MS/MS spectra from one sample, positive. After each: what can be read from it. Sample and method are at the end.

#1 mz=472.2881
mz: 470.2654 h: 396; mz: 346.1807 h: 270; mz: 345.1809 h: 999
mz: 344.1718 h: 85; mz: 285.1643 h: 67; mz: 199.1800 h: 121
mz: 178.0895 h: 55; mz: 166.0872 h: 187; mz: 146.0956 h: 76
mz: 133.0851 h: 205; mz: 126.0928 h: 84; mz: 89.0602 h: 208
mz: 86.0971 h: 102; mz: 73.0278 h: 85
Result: Fragments with one fitting formula: 89.0602 C4H9O2+, 86.0971 C5H12N+. Possible markers: 89.0602 (polyethylene glycol unit). No formula scored well. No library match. It comes off at 3.9 min.

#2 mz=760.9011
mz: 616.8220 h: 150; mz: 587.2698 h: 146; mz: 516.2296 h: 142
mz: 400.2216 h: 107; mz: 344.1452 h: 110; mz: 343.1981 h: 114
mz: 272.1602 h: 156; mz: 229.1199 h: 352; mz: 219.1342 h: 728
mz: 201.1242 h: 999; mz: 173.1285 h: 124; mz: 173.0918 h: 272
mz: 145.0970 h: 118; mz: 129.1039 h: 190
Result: Fragments with one fitting formula: 173.1285 C8H17N2O2+, 173.0918 C7H13N2O3+, 145.0970 C6H13N2O2+. No formula scored well. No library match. It comes off at 3.7 min.

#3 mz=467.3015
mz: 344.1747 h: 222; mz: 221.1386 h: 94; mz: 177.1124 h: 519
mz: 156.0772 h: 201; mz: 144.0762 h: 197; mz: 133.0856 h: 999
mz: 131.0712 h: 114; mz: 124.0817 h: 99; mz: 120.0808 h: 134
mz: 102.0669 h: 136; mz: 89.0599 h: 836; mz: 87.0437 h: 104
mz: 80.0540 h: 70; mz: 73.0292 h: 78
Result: Fragments with one fitting formula: 156.0772 C6H10N3O2+, 120.0808 C8H10N+, 89.0599 C4H9O2+, 87.0437 C4H7O2+. Possible markers: 89.0599 (polyethylene glycol unit). No formula scored well. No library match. It comes off at 3.8 min.

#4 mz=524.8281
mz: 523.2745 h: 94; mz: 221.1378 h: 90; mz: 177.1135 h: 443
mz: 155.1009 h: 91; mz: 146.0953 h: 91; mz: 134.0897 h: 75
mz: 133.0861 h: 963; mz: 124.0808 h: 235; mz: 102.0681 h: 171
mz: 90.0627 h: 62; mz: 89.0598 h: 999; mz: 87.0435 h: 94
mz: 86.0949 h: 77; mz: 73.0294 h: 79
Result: Fragments with one fitting formula: 133.0861 C6H13O3+, 89.0598 C4H9O2+. Possible markers: 133.0861 (polyethylene glycol unit), 89.0598 (polyethylene glycol unit). No formula scored well. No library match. It comes off at 4.0 min.

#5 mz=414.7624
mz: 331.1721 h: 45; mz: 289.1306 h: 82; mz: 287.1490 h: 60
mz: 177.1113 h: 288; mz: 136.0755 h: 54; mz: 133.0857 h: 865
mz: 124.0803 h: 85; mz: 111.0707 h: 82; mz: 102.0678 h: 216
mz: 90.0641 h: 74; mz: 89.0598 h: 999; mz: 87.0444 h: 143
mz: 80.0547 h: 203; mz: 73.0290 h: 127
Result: Fragments with one fitting formula: 89.0598 C4H9O2+, 87.0444 C4H7O2+, 73.0290 C3H5O2+. Possible markers: 89.0598 (polyethylene glycol unit). No formula scored well. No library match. It comes off at 3.7 min.

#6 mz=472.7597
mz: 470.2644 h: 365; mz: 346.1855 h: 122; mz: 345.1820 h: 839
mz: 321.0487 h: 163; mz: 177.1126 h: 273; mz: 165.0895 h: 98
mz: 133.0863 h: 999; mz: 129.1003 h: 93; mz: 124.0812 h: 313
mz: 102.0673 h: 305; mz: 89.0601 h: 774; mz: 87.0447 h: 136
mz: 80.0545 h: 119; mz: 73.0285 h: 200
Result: Fragments with one fitting formula: 133.0863 C6H13O3+, 89.0601 C4H9O2+, 87.0447 C4H7O2+, 73.0285 C3H5O2+. Possible markers: 133.0863 (polyethylene glycol unit), 89.0601 (polyethylene glycol unit). No formula scored well. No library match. It comes off at 3.9 min.

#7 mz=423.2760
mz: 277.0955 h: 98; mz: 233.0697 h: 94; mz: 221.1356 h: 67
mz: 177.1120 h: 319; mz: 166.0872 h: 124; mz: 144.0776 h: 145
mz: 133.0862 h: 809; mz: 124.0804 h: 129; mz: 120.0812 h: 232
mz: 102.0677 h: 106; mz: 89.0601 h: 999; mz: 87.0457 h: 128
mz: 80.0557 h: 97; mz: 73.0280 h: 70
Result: Fragments with one fitting formula: 166.0872 C9H12NO2+, 133.0862 C6H13O3+, 120.0812 C8H10N+, 89.0601 C4H9O2+, 73.0280 C3H5O2+. Possible markers: 133.0862 (polyethylene glycol unit), 120.0812 (phenylalanine immonium), 89.0601 (polyethylene glycol unit). No formula scored well. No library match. It comes off at 3.7 min.

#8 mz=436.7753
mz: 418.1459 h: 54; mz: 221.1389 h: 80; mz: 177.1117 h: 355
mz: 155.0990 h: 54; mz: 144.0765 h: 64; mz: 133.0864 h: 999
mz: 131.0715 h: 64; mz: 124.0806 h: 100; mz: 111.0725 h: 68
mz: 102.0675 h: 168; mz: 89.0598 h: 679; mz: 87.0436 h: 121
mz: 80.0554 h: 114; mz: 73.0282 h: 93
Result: Fragments with one fitting formula: 144.0765 C5H10N3O2+, 133.0864 C6H13O3+, 89.0598 C4H9O2+, 87.0436 C4H7O2+, 73.0282 C3H5O2+. Possible markers: 133.0864 (polyethylene glycol unit), 89.0598 (polyethylene glycol unit). No formula scored well. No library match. It comes off at 3.8 min.

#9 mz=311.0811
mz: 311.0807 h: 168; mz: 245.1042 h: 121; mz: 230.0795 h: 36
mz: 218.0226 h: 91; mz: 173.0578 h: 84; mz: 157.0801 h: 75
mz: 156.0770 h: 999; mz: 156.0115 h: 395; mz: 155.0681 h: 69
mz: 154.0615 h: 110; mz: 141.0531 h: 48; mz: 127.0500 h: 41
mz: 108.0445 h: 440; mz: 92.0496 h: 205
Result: [M+H]+ of C12H14N4O4S, probably Sulfadimethoxine, COc1cc(NS(=O)(=O)c2ccc(N)cc2)nc(OC)n1. Class: Benzene and substituted derivatives. (p = 0.79). It comes off at 3.8 min.
Possible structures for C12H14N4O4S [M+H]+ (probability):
- Sulfadimethoxine, COc1cc(NS(=O)(=O)c2ccc(N)cc2)nc(OC)n1 (79%)
- sulphamoprine, COc1cc(OC)nc(NS(=O)(=O)c2ccc(N)cc2)n1 (9%)
- Sulfadoxine, COc1ncnc(NS(=O)(=O)c2ccc(N)cc2)c1OC (5%)
- not listed (7%)
Annotated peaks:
- 92.0496 = C6H6N+ from *c1ccc(N)cc1
- 108.0445 = C6H6NO+
- 127.0500 = C5H7N2O2+ (loss of C7H8N2O2S)
- 154.0615 = C6H8N3O2+ from *Nc1cc(OC)nc(OC)n1
- 156.0115 = C6H6NO2S+ from *S(=O)(=O)c1ccc(N)cc1
- 156.0770 = C6H10N3O2+ from *Nc1cc(OC)nc(OC)n1
- 218.0226 = C6H8N3O4S+ from *S(=O)(=O)Nc1cc(OC)nc(OC)n1
- 245.1042 = C12H13N4O2+ (loss of H2O2S)
- 311.0807 = precursor

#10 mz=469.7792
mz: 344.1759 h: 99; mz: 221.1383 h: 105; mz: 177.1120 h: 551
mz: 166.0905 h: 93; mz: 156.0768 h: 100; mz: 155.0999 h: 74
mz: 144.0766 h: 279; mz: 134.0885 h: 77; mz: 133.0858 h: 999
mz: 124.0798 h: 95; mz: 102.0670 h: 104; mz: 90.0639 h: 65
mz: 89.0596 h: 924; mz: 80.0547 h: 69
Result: Fragments with one fitting formula: 156.0768 C6H10N3O2+, 144.0766 C5H10N3O2+, 133.0858 C6H13O3+, 89.0596 C4H9O2+. Possible markers: 133.0858 (polyethylene glycol unit), 89.0596 (polyethylene glycol unit). No formula scored well. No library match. It comes off at 3.8 min.

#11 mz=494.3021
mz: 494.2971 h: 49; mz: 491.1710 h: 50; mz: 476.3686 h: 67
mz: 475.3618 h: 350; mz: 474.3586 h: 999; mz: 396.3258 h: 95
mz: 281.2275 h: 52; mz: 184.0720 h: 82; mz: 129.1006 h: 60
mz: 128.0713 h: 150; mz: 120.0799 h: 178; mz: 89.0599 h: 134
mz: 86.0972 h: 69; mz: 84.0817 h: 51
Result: Fragments with one fitting formula: 128.0713 C6H10NO2+, 89.0599 C4H9O2+, 86.0972 C5H12N+. No formula scored well. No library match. It comes off at 3.9 min.

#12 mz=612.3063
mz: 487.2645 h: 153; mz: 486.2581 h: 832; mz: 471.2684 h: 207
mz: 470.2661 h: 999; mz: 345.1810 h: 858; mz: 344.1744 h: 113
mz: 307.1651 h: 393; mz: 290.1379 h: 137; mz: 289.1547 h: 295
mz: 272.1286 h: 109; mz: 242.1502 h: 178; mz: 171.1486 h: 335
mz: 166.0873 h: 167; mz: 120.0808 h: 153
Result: Fragments with one fitting formula: 120.0808 C8H10N+. Possible markers: 120.0808 (phenylalanine immonium). No formula scored well. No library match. It comes off at 3.8 min.

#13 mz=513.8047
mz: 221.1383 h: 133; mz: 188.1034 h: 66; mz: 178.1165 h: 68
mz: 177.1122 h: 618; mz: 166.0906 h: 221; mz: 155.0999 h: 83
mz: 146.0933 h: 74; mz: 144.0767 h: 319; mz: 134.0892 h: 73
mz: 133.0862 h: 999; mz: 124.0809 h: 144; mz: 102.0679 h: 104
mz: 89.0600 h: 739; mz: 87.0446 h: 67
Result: Fragments with one fitting formula: 144.0767 C5H10N3O2+, 133.0862 C6H13O3+, 89.0600 C4H9O2+, 87.0446 C4H7O2+. Possible markers: 133.0862 (polyethylene glycol unit), 89.0600 (polyethylene glycol unit). No formula scored well. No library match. It comes off at 3.9 min.

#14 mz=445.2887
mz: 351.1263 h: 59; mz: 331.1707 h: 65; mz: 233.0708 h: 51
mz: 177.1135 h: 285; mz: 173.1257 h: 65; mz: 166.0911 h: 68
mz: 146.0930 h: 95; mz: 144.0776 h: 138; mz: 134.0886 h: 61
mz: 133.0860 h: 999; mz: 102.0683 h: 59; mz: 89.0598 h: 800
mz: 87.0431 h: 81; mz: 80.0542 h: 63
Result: Fragments with one fitting formula: 146.0930 C5H12N3O2+, 133.0860 C6H13O3+, 89.0598 C4H9O2+. Possible markers: 133.0860 (polyethylene glycol unit), 89.0598 (polyethylene glycol unit). No formula scored well. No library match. It comes off at 3.8 min.

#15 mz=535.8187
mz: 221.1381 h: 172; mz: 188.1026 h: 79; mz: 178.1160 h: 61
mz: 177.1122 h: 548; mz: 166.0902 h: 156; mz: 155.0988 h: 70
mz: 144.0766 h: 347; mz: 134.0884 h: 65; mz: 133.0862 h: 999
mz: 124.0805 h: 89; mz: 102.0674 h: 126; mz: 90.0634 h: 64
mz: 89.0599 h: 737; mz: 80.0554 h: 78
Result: Fragments with one fitting formula: 144.0766 C5H10N3O2+, 133.0862 C6H13O3+, 89.0599 C4H9O2+. Possible markers: 133.0862 (polyethylene glycol unit), 89.0599 (polyethylene glycol unit). No formula scored well. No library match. It comes off at 4.0 min.

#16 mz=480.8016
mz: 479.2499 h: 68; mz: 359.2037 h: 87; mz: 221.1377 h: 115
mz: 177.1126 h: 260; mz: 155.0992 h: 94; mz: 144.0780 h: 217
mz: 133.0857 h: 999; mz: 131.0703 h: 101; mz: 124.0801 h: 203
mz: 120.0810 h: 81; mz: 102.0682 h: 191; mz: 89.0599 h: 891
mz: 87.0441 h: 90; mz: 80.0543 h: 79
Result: Fragments with one fitting formula: 131.0703 C6H11O3+, 120.0810 C8H10N+, 89.0599 C4H9O2+, 87.0441 C4H7O2+. Possible markers: 89.0599 (polyethylene glycol unit). No formula scored well. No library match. It comes off at 3.9 min.

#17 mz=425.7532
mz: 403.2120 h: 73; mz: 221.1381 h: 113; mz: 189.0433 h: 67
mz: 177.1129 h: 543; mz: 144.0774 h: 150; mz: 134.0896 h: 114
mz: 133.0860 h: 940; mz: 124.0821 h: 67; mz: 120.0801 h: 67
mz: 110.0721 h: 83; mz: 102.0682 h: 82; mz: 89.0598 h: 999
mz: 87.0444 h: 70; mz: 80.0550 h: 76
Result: Fragments with one fitting formula: 133.0860 C6H13O3+, 89.0598 C4H9O2+, 87.0444 C4H7O2+. Possible markers: 133.0860 (polyethylene glycol unit), 89.0598 (polyethylene glycol unit). No formula scored well. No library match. It comes off at 3.7 min.

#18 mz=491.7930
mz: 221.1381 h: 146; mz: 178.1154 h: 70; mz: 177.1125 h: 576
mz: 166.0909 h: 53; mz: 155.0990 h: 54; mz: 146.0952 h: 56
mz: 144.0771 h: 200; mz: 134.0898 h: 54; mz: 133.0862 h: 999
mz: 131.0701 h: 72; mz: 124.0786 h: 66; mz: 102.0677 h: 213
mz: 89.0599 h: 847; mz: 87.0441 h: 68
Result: Fragments with one fitting formula: 144.0771 C5H10N3O2+, 133.0862 C6H13O3+, 131.0701 C6H11O3+, 89.0599 C4H9O2+, 87.0441 C4H7O2+. Possible markers: 133.0862 (polyethylene glycol unit), 89.0599 (polyethylene glycol unit). No formula scored well. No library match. It comes off at 3.9 min.

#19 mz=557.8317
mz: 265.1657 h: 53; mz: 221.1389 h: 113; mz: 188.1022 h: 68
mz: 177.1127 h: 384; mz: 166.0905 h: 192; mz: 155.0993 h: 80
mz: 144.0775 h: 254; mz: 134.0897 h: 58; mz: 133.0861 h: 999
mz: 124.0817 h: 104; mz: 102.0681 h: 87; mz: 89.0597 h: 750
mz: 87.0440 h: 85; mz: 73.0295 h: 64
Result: Fragments with one fitting formula: 133.0861 C6H13O3+, 89.0597 C4H9O2+, 87.0440 C4H7O2+. Possible markers: 133.0861 (polyethylene glycol unit), 89.0597 (polyethylene glycol unit). No formula scored well. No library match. It comes off at 4.0 min.

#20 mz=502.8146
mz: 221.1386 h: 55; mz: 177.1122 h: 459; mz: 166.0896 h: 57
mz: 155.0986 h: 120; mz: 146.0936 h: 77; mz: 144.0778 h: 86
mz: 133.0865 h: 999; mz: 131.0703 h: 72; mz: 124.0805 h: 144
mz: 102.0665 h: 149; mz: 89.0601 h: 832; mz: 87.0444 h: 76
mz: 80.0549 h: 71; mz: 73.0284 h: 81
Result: Fragments with one fitting formula: 133.0865 C6H13O3+, 131.0703 C6H11O3+, 102.0665 C3H8N3O+, 89.0601 C4H9O2+, 87.0444 C4H7O2+, 73.0284 C3H5O2+. Possible markers: 133.0865 (polyethylene glycol unit), 89.0601 (polyethylene glycol unit). No formula scored well. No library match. It comes off at 3.9 min.

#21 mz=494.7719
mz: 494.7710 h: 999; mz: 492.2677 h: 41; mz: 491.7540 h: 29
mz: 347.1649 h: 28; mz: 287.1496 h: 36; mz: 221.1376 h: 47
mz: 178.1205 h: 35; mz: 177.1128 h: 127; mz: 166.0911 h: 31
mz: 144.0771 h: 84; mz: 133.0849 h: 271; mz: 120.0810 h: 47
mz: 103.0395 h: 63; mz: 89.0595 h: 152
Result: Fragments with one fitting formula: 144.0771 C5H10N3O2+, 120.0810 C8H10N+, 103.0395 C4H7O3+, 89.0595 C4H9O2+. Possible markers: 120.0810 (phenylalanine immonium), 89.0595 (polyethylene glycol unit). No formula scored well. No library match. It comes off at 3.9 min.

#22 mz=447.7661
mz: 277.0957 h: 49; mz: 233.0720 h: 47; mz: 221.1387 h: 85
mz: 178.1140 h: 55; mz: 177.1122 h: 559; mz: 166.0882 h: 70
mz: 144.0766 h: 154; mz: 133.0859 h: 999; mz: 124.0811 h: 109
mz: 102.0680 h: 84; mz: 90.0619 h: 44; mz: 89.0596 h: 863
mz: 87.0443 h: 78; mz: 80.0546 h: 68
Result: Fragments with one fitting formula: 144.0766 C5H10N3O2+, 133.0859 C6H13O3+, 89.0596 C4H9O2+, 87.0443 C4H7O2+. Possible markers: 133.0859 (polyethylene glycol unit), 89.0596 (polyethylene glycol unit). No formula scored well. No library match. It comes off at 3.8 min.

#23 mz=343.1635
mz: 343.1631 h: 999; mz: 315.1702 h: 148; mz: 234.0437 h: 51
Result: Best ion formula, uncertain: C17H24N2NaO4+. This scan alone may not settle the call. It comes off at 3.9 min.

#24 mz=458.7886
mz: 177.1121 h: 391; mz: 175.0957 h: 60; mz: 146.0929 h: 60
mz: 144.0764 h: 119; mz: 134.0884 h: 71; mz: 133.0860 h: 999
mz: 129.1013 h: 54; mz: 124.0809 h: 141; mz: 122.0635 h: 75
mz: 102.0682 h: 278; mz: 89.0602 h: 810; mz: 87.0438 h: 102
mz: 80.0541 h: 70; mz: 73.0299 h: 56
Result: Fragments with one fitting formula: 146.0929 C5H12N3O2+, 144.0764 C5H10N3O2+, 133.0860 C6H13O3+, 89.0602 C4H9O2+, 87.0438 C4H7O2+. Possible markers: 133.0860 (polyethylene glycol unit), 89.0602 (polyethylene glycol unit). No formula scored well. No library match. It comes off at 3.8 min.

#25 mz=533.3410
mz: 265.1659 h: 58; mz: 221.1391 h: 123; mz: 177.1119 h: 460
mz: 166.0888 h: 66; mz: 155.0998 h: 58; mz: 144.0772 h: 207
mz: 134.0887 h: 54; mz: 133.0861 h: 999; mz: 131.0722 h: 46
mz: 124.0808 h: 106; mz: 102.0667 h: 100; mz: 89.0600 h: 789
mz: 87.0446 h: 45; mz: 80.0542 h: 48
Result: Fragments with one fitting formula: 144.0772 C5H10N3O2+, 133.0861 C6H13O3+, 102.0667 C3H8N3O+, 89.0600 C4H9O2+. Possible markers: 133.0861 (polyethylene glycol unit), 89.0600 (polyethylene glycol unit). No formula scored well. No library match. It comes off at 4.0 min.

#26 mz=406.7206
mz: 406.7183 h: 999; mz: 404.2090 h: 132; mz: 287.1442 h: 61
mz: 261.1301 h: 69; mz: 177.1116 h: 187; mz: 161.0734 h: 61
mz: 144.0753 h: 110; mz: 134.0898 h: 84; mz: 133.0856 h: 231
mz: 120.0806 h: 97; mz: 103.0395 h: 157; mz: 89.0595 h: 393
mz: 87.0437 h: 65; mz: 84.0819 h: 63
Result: Fragments with one fitting formula: 120.0806 C8H10N+, 103.0395 C4H7O3+, 89.0595 C4H9O2+, 87.0437 C4H7O2+. Possible markers: 120.0806 (phenylalanine immonium), 89.0595 (polyethylene glycol unit). No formula scored well. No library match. It comes off at 3.7 min.

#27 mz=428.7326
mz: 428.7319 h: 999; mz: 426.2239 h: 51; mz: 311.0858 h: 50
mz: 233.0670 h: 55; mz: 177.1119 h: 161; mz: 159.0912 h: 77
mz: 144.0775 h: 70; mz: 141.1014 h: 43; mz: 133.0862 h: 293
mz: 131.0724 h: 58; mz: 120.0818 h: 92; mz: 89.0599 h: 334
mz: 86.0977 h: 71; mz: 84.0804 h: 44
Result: Fragments with one fitting formula: 133.0862 C6H13O3+, 89.0599 C4H9O2+, 84.0804 C5H10N+. Possible markers: 133.0862 (polyethylene glycol unit), 89.0599 (polyethylene glycol unit). No formula scored well. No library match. It comes off at 3.7 min.

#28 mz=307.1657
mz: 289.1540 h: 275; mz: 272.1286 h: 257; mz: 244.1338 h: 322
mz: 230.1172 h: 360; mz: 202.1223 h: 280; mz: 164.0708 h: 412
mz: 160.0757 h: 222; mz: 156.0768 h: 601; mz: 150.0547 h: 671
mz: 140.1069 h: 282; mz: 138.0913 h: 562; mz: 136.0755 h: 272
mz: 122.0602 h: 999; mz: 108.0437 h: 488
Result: Ion C16H23N2O4+, likely [M+H]+ of C16H22N2O4; structure open. (p = 0.88). It comes off at 3.8 min.
Annotated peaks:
- 108.0437 = C6H6NO+ (loss of C10H17NO3)
- 122.0602 = C7H8NO+ (loss of C9H15NO3)
- 136.0755 = C8H10NO+ (loss of C8H13NO3)
- 138.0913 = C8H12NO+ (loss of C8H11NO3)
- 140.1069 = C8H14NO+ (loss of C8H9NO3)
- 150.0547 = C8H8NO2+ (loss of C8H15NO2)
- 160.0757 = C10H10NO+ (loss of C6H13NO3)
- 164.0708 = C9H10NO2+ (loss of C7H13NO2)
- 202.1223 = C13H16NO+ (loss of C3H7NO3)
- 230.1172 = C14H16NO2+ (loss of C2H7NO2)
- 244.1338 = C15H18NO2+ (loss of CH5NO2)
- 272.1286 = C16H18NO3+ (loss of H2O + NH3)
- 289.1540 = C16H21N2O3+ (loss of H2O)

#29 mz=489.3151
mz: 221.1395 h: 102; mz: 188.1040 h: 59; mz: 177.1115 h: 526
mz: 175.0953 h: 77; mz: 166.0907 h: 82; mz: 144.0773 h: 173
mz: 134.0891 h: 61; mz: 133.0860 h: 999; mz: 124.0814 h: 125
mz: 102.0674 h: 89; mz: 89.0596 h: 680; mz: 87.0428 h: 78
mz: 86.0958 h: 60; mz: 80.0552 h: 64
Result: Fragments with one fitting formula: 144.0773 C5H10N3O2+, 133.0860 C6H13O3+, 89.0596 C4H9O2+. Possible markers: 133.0860 (polyethylene glycol unit), 89.0596 (polyethylene glycol unit). No formula scored well. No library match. It comes off at 3.9 min.

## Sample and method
Organism or sample type: Homo sapiens
Acquired on: maXis
Preparation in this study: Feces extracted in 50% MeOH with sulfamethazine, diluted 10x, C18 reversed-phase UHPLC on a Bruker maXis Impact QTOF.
Run details: treatment: with buffer; method: C18 RP-UHPLC, Bruker maXis Impact; clinical group: HIV infection with opioid and methamphetamine addiction; extract: 50% methanol; material: feces
Study: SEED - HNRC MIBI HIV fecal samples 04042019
Tags: CMI, SEED, HIV, fecal, Human
